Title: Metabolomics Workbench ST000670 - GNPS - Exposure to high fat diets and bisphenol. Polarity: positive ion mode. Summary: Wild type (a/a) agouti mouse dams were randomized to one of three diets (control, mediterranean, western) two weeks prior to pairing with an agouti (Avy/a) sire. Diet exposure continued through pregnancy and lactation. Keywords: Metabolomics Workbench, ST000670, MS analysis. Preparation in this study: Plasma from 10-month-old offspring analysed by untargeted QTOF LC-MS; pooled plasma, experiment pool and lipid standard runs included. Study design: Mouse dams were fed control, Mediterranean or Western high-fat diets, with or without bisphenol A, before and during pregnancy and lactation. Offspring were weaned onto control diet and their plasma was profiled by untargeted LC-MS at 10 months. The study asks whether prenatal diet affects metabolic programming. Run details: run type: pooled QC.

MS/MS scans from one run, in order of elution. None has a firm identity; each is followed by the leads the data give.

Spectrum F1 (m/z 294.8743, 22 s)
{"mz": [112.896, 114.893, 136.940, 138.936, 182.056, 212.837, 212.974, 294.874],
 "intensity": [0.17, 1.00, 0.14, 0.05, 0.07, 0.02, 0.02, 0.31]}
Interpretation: Reads as inorganic or metal-containing ion.

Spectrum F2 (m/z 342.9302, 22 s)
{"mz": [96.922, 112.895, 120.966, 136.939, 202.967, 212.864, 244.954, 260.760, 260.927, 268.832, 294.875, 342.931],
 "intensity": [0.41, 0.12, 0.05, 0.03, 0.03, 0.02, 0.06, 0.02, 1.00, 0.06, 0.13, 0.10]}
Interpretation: Reads as inorganic or metal-containing ion.

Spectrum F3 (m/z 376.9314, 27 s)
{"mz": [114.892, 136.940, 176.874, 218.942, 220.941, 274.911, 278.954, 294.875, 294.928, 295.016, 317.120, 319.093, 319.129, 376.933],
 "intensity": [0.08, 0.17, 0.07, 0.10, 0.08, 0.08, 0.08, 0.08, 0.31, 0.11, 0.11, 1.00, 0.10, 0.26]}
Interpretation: Reads as inorganic or metal-containing ion.

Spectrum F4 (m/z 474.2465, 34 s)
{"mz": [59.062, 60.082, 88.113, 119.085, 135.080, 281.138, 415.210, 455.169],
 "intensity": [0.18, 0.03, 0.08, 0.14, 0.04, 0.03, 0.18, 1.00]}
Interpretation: Fragments with one fitting formula: 119.085 C9H11+, 88.113 C5H14N+.

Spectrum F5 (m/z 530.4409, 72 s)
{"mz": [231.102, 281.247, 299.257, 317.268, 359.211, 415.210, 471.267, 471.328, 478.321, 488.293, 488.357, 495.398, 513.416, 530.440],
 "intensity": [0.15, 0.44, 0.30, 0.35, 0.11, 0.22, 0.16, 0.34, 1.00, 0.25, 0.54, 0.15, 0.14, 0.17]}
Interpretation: Mass differences fit NH3 to 513.416.

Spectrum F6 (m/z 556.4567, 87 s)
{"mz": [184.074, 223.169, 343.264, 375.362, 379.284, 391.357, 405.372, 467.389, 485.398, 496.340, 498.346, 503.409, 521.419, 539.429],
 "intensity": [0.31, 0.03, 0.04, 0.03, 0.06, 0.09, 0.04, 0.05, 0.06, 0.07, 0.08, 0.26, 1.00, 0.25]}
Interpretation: Mass differences fit NH3 to 539.429, H2O + NH3 to 521.419.

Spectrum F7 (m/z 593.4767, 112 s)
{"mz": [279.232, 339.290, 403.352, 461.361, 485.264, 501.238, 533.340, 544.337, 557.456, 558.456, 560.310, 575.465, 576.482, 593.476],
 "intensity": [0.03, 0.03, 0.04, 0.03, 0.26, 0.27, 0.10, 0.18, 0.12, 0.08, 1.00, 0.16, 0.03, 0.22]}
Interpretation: Ion formula probably C36H65O6+. Some main peaks are unassigned, so the spectrum may be mixed.

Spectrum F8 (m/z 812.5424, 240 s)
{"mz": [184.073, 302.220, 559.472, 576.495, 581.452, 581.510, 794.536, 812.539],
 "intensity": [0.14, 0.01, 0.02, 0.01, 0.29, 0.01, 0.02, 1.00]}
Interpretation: Tentatively the lipid PC 36:5;O2 (C44H78NO10P, [M+H]+).
Assigned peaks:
- 812.539 C44H79NO10P+ (precursor)
- 794.536 C44H77NO9P+ loss of H2O
- 581.452 C31H66O7P+
- 559.472 C36H63O4+
- 184.073 C5H15NO4P+

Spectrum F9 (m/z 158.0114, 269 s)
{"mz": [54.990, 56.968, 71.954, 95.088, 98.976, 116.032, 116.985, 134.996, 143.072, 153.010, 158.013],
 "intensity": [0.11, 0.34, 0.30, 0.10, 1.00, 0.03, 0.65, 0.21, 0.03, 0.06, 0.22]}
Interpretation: Reads as inorganic or metal-containing ion.

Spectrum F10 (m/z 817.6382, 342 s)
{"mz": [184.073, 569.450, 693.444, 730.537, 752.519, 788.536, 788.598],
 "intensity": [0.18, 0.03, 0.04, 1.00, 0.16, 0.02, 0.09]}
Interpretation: Ion formula probably C45H90N2O8P+. This ion alone may not settle the call.
Assigned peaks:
- 730.537 C40H77NO8P+ loss of C5H13N
- 184.073 C5H15NO4P+

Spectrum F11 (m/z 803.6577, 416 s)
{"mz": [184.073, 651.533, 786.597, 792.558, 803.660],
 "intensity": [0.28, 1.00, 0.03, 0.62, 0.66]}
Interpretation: Ion formula probably C45H92N2O7P+.
Assigned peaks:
- 803.660 C45H92N2O7P+ (precursor)
- 651.533 C36H76O7P+
- 184.073 C5H15NO4P+

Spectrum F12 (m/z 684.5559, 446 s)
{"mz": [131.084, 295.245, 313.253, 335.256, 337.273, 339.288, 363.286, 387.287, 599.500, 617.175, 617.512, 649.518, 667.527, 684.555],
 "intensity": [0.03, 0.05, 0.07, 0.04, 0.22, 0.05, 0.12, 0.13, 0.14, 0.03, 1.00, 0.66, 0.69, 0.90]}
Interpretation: Ion formula probably C43H74NO5+.
Assigned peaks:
- 684.555 C43H74NO5+ (precursor)
- 667.527 C43H71O5+ loss of NH3
- 649.518 C43H69O4+ loss of H2O + NH3
- 617.512 C39H69O5+ loss of C4H5N
- 599.500 C39H67O4+ loss of C4H7NO
- 387.287 C25H39O3+
- 339.288 C21H39O3+
- 337.273 C21H37O3+
- 313.253 C22H33O+

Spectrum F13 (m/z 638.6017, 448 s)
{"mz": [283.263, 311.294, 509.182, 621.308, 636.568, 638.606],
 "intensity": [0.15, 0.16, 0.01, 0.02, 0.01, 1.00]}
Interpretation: Ion formula probably C40H80NO4+.
Assigned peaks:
- 638.606 C40H80NO4+ (precursor)
- 311.294 C20H39O2+
- 283.263 C18H35O2+

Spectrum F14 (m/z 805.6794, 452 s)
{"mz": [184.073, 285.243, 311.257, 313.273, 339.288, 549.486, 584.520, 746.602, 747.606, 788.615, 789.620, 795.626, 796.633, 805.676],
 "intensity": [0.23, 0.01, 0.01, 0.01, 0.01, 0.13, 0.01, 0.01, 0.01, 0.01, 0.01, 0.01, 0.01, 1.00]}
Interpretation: Ion formula probably C45H94N2O7P+.
Assigned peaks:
- 805.676 C45H94N2O7P+ (precursor)
- 747.606 C41H84N2O7P+ loss of C4H10
- 746.602 C42H85NO7P+ loss of C3H9N
- 584.520 C35H71NO3P+
- 339.288 C21H39O3+
- 313.273 C19H37O3+
- 311.257 C19H35O3+
- 285.243 C17H33O3+
- 184.073 C5H15NO4P+

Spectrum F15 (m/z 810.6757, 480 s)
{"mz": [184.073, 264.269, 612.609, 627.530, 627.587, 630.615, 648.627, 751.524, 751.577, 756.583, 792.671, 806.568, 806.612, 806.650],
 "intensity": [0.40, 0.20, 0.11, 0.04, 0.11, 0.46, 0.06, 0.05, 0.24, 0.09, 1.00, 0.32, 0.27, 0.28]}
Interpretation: Mass differences fit H2O to 792.671, C6H12O6 to 630.615.

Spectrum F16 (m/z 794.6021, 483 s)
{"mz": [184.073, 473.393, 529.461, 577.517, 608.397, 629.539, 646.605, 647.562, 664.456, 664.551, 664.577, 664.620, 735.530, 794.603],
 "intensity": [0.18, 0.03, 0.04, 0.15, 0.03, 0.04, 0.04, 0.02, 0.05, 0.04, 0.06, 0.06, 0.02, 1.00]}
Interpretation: Tentatively the lipid PC O-38:5 (C46H84NO7P, [M+H]+).
Assigned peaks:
- 794.603 C46H85NO7P+ (precursor)
- 735.530 C43H76O7P+ loss of C3H9N
- 664.577 C41H79NO3P+
- 577.517 C37H69O4+
- 529.461 C35H61O3+
- 184.073 C5H15NO4P+

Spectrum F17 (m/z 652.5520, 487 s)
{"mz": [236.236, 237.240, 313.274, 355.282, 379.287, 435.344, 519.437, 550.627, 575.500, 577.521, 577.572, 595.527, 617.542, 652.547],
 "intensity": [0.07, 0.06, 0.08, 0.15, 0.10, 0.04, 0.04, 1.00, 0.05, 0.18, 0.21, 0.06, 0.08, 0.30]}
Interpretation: Ion formula probably C39H74NO6+. Some main peaks are unassigned, so the spectrum may be mixed.

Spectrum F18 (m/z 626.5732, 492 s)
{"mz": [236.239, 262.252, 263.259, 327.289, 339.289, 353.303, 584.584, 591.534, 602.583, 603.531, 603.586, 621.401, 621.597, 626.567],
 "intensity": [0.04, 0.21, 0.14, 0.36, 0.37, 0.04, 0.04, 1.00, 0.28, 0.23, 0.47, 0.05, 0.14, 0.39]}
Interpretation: Ion formula probably C38H76NO5+.
Assigned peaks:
- 626.567 C38H76NO5+ (precursor)
- 591.534 C38H71O4+ loss of H2O + NH3
- 353.303 C22H41O3+
- 339.289 C21H39O3+
- 327.289 C20H39O3+
- 262.252 C18H32N+

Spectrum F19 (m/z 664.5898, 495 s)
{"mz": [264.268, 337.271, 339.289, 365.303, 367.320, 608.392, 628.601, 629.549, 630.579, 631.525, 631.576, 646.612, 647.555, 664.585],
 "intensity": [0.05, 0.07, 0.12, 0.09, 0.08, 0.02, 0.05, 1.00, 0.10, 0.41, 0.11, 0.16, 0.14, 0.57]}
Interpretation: Ion formula probably C41H78NO5+.
Assigned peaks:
- 664.585 C41H78NO5+ (precursor)
- 629.549 C41H73O4+ loss of H2O + NH3
- 367.320 C23H43O3+
- 339.289 C21H39O3+
- 264.268 C18H34N+

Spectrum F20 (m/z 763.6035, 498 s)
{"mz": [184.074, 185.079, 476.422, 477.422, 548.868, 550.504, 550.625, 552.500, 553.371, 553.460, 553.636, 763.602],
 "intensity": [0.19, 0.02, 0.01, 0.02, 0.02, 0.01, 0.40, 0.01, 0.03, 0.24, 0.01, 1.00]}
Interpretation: Probably PC 34:0, C42H84NO8P, as [M+H]+. What was isolated is the M+1 isotope of that ion.

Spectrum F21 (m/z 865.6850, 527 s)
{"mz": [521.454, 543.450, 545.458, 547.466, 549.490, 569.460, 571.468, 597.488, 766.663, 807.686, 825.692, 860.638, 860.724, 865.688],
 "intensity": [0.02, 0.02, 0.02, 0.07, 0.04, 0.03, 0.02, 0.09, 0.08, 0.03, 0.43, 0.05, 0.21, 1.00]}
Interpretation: Ion formula probably C53H94NaO7+.
Assigned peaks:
- 865.688 C53H94NaO7+ (precursor)
- 571.468 C35H64NaO4+
- 569.460 C37H61O4+
- 549.490 C35H65O4+
- 545.458 C35H61O4+

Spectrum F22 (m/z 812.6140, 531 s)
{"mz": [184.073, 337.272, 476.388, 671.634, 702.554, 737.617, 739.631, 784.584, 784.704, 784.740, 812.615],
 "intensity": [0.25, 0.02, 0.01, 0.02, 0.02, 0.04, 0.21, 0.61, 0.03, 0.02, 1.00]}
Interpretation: Probably PC 38:3, C46H86NO8P, as [M+H]+.
Assigned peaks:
- 812.615 C46H87NO8P+ (precursor)
- 784.584 C44H83NO8P+ loss of C2H4
- 184.073 C5H15NO4P+

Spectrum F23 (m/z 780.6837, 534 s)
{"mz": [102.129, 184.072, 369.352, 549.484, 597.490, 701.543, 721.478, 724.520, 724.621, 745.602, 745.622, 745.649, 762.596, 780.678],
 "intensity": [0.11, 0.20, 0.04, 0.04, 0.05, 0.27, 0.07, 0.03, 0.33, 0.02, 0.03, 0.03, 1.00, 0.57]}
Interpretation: Mass differences fit C4H8 to 724.621. Fragments with one fitting formula: 102.129 C6H16N+.

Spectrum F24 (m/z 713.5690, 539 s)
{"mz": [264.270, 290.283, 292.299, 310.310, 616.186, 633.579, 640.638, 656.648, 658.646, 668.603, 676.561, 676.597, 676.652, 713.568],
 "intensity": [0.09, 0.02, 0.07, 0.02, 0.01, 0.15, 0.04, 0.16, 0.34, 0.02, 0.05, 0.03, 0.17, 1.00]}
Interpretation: Ion formula probably C43H78NaO6+. This ion alone may not settle the call.

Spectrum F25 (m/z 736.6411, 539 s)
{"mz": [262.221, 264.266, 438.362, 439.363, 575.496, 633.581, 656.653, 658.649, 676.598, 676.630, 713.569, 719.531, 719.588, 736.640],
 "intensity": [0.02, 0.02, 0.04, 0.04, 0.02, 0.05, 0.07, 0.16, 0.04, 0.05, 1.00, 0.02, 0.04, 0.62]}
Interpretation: Ion formula probably C45H86NO6+. Some main peaks are unassigned, so the spectrum may be mixed.

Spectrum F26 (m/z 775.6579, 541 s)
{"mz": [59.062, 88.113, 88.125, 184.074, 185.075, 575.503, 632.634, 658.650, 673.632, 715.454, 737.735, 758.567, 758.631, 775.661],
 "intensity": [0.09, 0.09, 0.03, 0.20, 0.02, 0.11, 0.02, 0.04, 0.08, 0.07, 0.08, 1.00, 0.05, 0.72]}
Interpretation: Ion formula probably C47H87N2O6+. This ion alone may not settle the call.

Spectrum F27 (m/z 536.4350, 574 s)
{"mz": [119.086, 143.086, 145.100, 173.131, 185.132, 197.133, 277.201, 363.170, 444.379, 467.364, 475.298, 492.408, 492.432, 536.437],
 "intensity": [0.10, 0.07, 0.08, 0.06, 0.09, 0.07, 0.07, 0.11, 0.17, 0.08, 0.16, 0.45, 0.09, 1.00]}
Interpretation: Fragments with one fitting formula: 143.086 C11H11+, 119.086 C9H11+.

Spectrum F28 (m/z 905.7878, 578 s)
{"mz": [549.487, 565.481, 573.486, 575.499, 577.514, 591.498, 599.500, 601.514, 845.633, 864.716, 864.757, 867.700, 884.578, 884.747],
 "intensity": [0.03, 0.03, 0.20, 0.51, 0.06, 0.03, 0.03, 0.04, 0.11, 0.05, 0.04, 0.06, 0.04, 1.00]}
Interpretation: The ion is C55H105N2O7+. This ion alone may not settle the call.

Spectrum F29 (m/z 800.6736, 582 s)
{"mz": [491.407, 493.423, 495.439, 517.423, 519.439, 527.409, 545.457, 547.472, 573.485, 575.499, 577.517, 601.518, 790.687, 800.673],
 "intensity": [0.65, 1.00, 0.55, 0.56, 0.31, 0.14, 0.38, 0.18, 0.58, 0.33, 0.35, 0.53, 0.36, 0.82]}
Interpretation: Ion formula probably C50H90NO6+.
Assigned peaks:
- 800.673 C50H90NO6+ (precursor)
- 601.518 C39H69O4+
- 577.517 C37H69O4+
- 573.485 C37H65O4+
- 547.472 C35H63O4+
- 545.457 C35H61O4+
- 527.409 C34H55O4+
- 519.439 C33H59O4+
- 517.423 C33H57O4+
- 495.439 C31H59O4+
- 493.423 C31H57O4+
- 491.407 C31H55O4+
